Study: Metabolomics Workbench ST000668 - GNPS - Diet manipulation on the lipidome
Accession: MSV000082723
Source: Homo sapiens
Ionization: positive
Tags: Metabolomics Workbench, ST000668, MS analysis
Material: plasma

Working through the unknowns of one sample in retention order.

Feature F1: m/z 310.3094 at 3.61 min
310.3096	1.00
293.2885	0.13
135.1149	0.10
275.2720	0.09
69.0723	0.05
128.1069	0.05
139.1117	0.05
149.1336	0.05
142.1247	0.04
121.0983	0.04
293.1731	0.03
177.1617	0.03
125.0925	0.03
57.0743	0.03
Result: Losses from the precursor: H2O + NH3 to 275.2720. Ion formula C20H40NO+; adduct and structure open.

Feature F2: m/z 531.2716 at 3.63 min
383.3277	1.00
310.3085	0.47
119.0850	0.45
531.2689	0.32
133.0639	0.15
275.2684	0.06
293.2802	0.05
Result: Small ions: 119.0850 C9H11+. Candidate ion formulas, none certain: C25H43N2O8S+, score 0.09.

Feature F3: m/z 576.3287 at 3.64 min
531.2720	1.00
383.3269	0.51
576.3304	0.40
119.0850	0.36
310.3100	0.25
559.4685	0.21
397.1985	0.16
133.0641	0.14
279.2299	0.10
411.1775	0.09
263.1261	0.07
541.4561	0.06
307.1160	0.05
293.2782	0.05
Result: Losses from the precursor: C2H7N to 531.2720. Small ions: 119.0850 C9H11+.

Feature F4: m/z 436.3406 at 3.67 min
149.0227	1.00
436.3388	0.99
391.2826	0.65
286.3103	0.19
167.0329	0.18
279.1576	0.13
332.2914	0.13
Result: Losses from the precursor: C2H7N to 391.2826. Ion C26H46NO4+, likely [M+NH4]+ of C26H42O4; structure open. Likely class: Benzene and substituted derivatives. This scan alone may not settle the call. Estimated probability 0.88.

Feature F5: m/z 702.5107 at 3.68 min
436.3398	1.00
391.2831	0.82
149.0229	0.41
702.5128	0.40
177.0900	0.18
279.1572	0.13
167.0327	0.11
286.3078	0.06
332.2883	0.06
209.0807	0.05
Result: Tentatively Soblidotin, CCC(C)C(C(CC(=O)N1CCCC1C(OC)C(C)C(=O)NCCc1ccccc1)OC)N(C)C(=O)C(NC(=O)C(C(C)C)N(C)C)C(C)C or a related isomer (C39H67N5O6, [M+H]+). This scan alone may not settle the call. Estimated probability 0.51.
Structure candidates for C39H67N5O6 [M+H]+, most likely first: Soblidotin, CCC(C)C(C(CC(=O)N1CCCC1C(OC)C(C)C(=O)NCCc1ccccc1)OC)N(C)C(=O)C(NC(=O)C(C(C)C)N(C)C)C(C)C (10%) | other (90%)

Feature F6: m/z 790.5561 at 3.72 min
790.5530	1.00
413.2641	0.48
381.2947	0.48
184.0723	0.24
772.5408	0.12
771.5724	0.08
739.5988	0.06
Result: Ion formula probably C42H81NO10P+. This scan alone may not settle the call.

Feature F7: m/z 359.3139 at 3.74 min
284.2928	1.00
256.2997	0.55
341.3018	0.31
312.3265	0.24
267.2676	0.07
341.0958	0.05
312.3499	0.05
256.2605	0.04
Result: Losses from the precursor: H2O to 341.3018. Ion formula probably C21H43O4+.

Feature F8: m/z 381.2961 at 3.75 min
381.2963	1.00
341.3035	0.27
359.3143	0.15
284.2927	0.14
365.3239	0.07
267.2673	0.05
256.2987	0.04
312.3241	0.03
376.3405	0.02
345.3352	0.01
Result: Ion formula C21H42NaO4+; adduct and structure open. Another ion of the same compound would help confirm this.

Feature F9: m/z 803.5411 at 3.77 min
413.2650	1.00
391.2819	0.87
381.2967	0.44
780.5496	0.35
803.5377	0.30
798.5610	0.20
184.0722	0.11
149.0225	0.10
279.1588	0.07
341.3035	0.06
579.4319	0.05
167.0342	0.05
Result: Ion formula probably C48H76NaO8+. Likely class: Benzene and substituted derivatives. Estimated probability 0.87.

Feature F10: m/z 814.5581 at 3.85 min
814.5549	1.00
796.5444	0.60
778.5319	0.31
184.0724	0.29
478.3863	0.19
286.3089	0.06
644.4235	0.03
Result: Losses from the precursor: H2O to 796.5444. Ion formula probably C44H81NO10P+. Likely class: Glycerophospholipids. Estimated probability 0.83.

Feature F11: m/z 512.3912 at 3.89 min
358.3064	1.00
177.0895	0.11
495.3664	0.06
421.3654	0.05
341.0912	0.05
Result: Ion formula probably C29H54NO6+. This scan alone may not settle the call. Estimated probability 0.68.

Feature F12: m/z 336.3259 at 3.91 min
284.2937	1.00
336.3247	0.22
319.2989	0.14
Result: Losses from the precursor: NH3 to 319.2989. Ion formula probably C22H42NO+. Estimated probability 0.80.

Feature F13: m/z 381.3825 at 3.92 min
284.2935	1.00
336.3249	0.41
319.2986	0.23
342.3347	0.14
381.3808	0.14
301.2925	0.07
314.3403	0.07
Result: Losses from the precursor: C2H7N to 336.3249. Ion formula probably C24H49N2O+. Estimated probability 0.70.

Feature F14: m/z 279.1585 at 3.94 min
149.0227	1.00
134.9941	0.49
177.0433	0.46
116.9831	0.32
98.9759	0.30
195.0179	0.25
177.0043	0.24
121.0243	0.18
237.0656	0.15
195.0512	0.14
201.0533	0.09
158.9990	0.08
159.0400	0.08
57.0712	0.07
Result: Ion formula C16H23O4+; adduct and structure open. This scan alone may not settle the call. Some main peaks are unassigned, so the spectrum may be mixed.

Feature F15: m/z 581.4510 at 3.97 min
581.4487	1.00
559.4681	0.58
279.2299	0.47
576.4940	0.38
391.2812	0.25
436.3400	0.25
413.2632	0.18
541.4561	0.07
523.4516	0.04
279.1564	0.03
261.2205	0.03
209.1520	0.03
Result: Ion formula C36H62NaO4+; adduct and structure open. Another ion of the same compound would help confirm this.

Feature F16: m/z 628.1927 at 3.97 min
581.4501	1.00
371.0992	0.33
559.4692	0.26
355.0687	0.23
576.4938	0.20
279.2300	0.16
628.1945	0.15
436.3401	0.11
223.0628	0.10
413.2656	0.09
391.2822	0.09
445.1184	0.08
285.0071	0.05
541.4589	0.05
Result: Reads as siloxane background ion. This scan alone may not settle the call. Estimated probability 0.93.

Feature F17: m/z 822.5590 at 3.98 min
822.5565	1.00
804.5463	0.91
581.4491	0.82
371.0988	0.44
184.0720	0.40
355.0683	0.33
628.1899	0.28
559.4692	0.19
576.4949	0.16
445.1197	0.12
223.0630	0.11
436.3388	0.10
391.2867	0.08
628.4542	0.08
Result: Losses from the precursor: H2O to 804.5463. Probably PC 38:6;O, C46H80NO9P, as [M+H]+. This scan alone may not settle the call. Estimated probability 0.76.

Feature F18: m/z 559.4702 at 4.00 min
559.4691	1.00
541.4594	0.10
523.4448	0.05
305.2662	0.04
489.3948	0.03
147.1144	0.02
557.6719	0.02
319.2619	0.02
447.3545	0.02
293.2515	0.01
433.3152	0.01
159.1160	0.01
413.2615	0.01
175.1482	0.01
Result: Losses from the precursor: H2O to 541.4594. Ion formula probably C36H63O4+. Estimated probability 0.82.

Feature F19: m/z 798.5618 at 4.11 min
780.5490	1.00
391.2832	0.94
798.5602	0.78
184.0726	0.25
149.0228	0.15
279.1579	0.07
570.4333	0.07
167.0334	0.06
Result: Losses from the precursor: H2O to 780.5490. Ion C44H81NO9P+, likely [M+H]+ of C44H80NO9P; structure open. Estimated probability 0.90.

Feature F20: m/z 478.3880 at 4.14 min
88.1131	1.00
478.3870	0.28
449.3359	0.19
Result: Ion formula probably C29H52NO4+. This scan alone may not settle the call.

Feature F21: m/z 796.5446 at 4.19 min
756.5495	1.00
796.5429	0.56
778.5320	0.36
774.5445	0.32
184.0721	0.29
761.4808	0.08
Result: Losses from the precursor: H2O to 778.5320. Ion formula probably C44H79NO9P+. This scan alone may not settle the call. Estimated probability 0.73.

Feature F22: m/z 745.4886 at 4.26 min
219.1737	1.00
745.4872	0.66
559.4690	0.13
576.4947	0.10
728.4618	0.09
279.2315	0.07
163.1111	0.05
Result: [M+NH4]+ of C44H61N3O6; best candidate, uncertain: CC(C)(C)c1cc(Cn2c(=O)n(Cc3cc(C(C)(C)C)c(O)c(C(C)(C)C)c3)c(=O)n(Cc3cc(C(C)(C)C)c(O)c(C(C)(C)C)c3)c2=O)ccc1O. Likely class: Benzene and substituted derivatives. Estimated probability 0.65.
Structure candidates for C44H61N3O6 [M+NH4]+, most likely first: CC(C)(C)c1cc(Cn2c(=O)n(Cc3cc(C(C)(C)C)c(O)c(C(C)(C)C)c3)c(=O)n(Cc3cc(C(C)(C)C)c(O)c(C(C)(C)C)c3)c2=O)ccc1O (65%) | other (35%)

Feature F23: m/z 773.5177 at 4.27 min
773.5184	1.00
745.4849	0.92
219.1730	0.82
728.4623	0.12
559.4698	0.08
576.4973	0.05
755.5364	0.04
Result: Losses from the precursor: C2H4 to 745.4849, C2H7N to 728.4623.

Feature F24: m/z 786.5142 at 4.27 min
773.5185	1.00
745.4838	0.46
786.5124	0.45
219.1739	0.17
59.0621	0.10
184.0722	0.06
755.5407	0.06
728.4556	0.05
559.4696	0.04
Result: Ion formula probably C46H68N5O6+. Another ion of the same compound would help confirm this.

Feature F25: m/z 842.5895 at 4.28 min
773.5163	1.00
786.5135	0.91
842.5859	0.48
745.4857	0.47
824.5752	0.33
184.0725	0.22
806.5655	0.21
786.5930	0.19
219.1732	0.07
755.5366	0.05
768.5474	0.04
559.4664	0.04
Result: Losses from the precursor: H2O to 824.5752, 2 H2O to 806.5655.

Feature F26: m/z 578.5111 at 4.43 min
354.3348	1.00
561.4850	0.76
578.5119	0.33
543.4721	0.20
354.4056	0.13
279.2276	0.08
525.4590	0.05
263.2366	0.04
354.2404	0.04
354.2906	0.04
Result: Losses from the precursor: NH3 to 561.4850, H2O + NH3 to 543.4721. Ion formula probably C36H68NO4+. Estimated probability 0.80.
Structure candidates for C36H64O4 [M+NH4]+, most likely first: CCCCCCC1C=CC(CCCCCCCC(=O)O)C(C=CCCCCCCCC(=O)O)C1CCCCCC (8%) | CCCCCC=CCC1C(CCCCCC)C=CC(CCCCCCCC(=O)O)C1CCCCCCCC(=O)O (6%) | other (86%)

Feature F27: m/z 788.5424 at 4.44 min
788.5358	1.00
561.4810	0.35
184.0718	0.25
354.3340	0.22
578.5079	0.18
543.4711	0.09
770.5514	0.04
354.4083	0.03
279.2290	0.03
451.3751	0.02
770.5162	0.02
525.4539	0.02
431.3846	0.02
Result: Ion formula probably C42H79NO10P+. Likely class: Glycerophospholipids. Estimated probability 0.52.

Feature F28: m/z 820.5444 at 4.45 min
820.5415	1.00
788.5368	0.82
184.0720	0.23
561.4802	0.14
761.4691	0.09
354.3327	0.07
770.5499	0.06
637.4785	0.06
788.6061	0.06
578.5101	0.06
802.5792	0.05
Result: Losses from the precursor: C3H9N to 761.4691. Ion formula probably C44H80NNaO9P+. Another ion of the same compound would help confirm this.

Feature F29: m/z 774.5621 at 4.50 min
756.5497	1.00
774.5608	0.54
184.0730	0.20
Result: Losses from the precursor: H2O to 756.5497. A weak lead: PS O-36:2, C42H80NO9P, [M+H]+. Estimated probability 0.61.
